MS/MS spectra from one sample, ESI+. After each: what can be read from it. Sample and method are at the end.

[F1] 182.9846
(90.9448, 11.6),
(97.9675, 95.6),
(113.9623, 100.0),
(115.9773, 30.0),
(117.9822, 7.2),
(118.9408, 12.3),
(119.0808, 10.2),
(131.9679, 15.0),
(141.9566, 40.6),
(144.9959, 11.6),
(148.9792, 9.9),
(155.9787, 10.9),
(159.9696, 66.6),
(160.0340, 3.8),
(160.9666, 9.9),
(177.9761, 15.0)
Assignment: Likely inorganic or metal-containing ion. tR 12.9 min.

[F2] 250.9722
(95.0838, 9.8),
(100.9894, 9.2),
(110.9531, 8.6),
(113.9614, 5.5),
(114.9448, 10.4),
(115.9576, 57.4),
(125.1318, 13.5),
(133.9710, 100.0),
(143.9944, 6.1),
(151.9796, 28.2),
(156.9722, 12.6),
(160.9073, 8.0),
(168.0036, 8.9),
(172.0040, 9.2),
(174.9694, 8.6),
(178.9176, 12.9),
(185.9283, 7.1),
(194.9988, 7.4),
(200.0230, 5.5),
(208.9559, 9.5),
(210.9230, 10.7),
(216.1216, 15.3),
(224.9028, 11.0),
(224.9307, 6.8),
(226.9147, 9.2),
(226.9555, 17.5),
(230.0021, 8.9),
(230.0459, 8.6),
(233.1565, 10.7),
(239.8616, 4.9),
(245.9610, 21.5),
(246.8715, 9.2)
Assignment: Likely inorganic or metal-containing ion. tR 13.0 min.

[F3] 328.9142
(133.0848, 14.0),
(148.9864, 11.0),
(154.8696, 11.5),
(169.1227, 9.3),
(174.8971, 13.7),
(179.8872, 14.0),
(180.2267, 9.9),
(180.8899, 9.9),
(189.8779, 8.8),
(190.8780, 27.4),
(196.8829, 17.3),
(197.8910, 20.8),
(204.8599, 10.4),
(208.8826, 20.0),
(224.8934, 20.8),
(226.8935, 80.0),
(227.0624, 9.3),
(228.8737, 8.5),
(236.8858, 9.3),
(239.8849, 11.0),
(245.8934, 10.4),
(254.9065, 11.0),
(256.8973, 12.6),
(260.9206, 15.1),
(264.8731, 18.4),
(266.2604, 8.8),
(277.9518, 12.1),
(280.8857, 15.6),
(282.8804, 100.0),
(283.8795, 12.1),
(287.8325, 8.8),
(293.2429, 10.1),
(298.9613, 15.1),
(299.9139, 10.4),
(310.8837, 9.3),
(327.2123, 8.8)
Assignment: Likely inorganic or metal-containing ion. tR 12.9 min.

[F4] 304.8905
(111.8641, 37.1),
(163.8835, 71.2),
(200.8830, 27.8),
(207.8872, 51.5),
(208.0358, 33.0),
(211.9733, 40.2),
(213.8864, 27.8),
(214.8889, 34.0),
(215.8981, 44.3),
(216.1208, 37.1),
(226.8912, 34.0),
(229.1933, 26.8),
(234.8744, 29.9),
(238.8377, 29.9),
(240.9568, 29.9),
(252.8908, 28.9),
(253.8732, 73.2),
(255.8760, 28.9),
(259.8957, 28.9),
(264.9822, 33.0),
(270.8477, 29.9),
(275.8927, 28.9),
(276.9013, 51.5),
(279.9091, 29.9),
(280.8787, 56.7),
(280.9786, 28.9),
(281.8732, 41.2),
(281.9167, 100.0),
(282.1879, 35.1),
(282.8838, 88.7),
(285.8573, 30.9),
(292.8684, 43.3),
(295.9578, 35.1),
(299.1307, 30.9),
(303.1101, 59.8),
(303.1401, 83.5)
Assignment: Likely inorganic or metal-containing ion. tR 13.0 min.

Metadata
Organism: Homo sapiens
MS platform: maXis
Study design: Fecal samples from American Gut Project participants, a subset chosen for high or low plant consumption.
Preparation in this study: Fecal samples extracted with ethanol; C18 reversed-phase UPLC on a Bruker maXis Impact, positive-mode LC-MS/MS.
Material: feces
Extract: ethanol
Method: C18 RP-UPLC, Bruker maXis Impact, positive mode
Title: AGP high/low plant consumption subset
